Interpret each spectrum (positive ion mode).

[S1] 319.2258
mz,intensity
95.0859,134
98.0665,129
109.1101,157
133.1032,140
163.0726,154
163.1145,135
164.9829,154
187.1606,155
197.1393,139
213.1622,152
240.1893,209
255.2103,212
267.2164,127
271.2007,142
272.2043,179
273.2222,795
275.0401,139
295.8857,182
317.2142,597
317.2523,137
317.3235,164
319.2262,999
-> C20H31O3+; most likely C20H30O3 as [M+H]+. No structure assigned. RT 5.5 min.

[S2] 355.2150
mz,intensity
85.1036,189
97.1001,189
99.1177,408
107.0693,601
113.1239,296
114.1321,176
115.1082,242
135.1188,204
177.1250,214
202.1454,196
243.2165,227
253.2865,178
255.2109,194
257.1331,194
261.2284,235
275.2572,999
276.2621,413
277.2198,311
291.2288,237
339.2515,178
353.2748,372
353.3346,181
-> Best ion formula, uncertain: C16H35O6S+. Another ion of the same compound would help confirm this. RT 5.6 min.

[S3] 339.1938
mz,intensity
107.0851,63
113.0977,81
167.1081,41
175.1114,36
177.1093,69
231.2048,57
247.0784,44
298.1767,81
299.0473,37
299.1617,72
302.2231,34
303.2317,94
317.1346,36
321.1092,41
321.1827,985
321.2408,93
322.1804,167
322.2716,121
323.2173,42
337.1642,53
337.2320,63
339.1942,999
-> C20H28NaO3+; most likely C20H28O3 as [M+Na]+. No structure assigned. RT 5.6 min.
Assigned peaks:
m/z 107.0851 C8H11+
m/z 113.0977 C7H13O+
m/z 167.1081 C10H15O2+
m/z 321.1827 C20H26NaO2+ (H2O lost)
m/z 339.1942 C20H28NaO3+ (precursor)
Chance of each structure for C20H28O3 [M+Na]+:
CC(C)(O)c1ccc2c(c1)CCC1C(C)(C(=O)O)CCCC21C 0.35
none of these 0.65

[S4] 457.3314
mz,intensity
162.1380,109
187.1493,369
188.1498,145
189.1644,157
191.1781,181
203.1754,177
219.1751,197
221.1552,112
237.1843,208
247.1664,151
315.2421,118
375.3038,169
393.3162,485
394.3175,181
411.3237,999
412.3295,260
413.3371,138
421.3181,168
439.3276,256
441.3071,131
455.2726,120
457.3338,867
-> Best ion formula, uncertain: C29H45O4+. RT 5.5 min.
Assigned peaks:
m/z 187.1493 C14H19+
m/z 189.1644 C14H21+
m/z 191.1781 C14H23+
m/z 219.1751 C15H23O+
m/z 221.1552 C14H21O2+
m/z 237.1843 C15H25O2+
m/z 247.1664 C16H23O2+
m/z 375.3038 C28H39+ (CH6O4 lost)
m/z 393.3162 C28H41O+ (CH2O2 + H2O lost)
m/z 411.3237 C28H43O2+ (CH2O2 lost)
m/z 413.3371 C28H45O2+ (CO2 lost)
m/z 457.3338 C29H45O4+ (precursor)

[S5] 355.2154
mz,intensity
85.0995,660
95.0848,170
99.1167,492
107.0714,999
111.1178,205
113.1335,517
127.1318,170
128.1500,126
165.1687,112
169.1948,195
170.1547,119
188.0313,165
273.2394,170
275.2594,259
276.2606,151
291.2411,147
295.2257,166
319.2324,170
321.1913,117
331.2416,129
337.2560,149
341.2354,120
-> C16H35O6S+; most likely C16H34O6S as [M+H]+. No structure assigned. Another ion of the same compound would help confirm this. RT 5.6 min.
Assigned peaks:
m/z 85.0995 C6H13+
m/z 95.0848 C7H11+
m/z 99.1167 C7H15+
m/z 107.0714 C4H11O3+
m/z 111.1178 C8H15+
m/z 113.1335 C8H17+
m/z 169.1948 C12H25+
m/z 273.2394 C16H33O3+ (H2O3S lost)
m/z 275.2594 C16H35O3+ (SO3 lost)

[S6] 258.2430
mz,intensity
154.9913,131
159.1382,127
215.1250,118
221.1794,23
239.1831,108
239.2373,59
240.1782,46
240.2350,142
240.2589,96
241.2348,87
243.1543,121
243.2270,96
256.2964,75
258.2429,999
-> Best ion formula, uncertain: C15H32NO2+. RT 5.6 min.

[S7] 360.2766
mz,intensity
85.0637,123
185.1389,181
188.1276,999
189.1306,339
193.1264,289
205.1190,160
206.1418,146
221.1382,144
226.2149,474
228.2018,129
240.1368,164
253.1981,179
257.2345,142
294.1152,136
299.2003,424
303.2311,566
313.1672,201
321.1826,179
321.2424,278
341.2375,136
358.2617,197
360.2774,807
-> The ion is C19H38NO5+. This scan alone may not settle the call. RT 5.6 min.

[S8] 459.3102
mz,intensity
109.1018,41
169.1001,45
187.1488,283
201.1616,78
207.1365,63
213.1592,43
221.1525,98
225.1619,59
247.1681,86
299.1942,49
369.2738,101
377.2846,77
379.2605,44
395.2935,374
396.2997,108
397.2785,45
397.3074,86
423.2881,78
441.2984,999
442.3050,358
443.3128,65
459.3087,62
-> Best ion formula, uncertain: C28H43O5+. This scan alone may not settle the call. RT 5.5 min.
Assigned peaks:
m/z 109.1018 C8H13+
m/z 169.1001 C13H13+
m/z 187.1488 C14H19+
m/z 201.1616 C15H21+
m/z 207.1365 C13H19O2+
m/z 221.1525 C14H21O2+
m/z 225.1619 C17H21+
m/z 247.1681 C16H23O2+
m/z 377.2846 C27H37O+ (CH6O4 lost)
m/z 379.2605 C26H35O2+ (C2H8O3 lost)
m/z 395.2935 C27H39O2+ (CH2O2 + H2O lost)
m/z 397.3074 C27H41O2+ (CH2O3 lost)
m/z 423.2881 C28H39O3+ (2 H2O lost)
m/z 441.2984 C28H41O4+ (H2O lost)
m/z 459.3087 C28H43O5+ (precursor)

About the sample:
Species: Homo sapiens
MS platform: maXis
Preparation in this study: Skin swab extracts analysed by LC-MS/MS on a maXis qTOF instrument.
Material: skin swab extract
Data set: skin swabs
Tags: skin swabs, lesions
MassIVE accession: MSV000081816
